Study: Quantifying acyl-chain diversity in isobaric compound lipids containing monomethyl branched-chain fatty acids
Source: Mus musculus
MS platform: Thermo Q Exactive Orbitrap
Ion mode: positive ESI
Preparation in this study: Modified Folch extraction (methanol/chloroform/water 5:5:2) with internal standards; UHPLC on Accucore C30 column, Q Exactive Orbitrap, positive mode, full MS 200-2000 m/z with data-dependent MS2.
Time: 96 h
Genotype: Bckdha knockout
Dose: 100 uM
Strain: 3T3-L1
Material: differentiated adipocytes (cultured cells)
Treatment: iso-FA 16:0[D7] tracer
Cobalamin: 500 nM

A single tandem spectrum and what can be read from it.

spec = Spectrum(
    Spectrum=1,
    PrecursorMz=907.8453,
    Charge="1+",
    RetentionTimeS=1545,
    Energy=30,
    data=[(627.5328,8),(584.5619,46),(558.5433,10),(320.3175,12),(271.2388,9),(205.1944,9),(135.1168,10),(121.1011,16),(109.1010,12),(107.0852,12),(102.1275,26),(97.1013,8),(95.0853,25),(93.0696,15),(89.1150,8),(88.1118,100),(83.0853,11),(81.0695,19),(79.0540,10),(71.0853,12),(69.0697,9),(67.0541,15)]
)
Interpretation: Small ions: 135.1168 C10H15+, 121.1011 C9H13+, 109.1010 C8H13+, 107.0852 C8H11+, 102.1275 C6H16N+, 97.1013 C7H13+, 95.0853 C7H11+, 93.0696 C7H9+, 88.1118 C5H14N+, 83.0853 C6H11+, 81.0695 C6H9+, 79.0540 C6H7+, 71.0853 C5H11+, 69.0697 C5H9+, 67.0541 C5H7+.
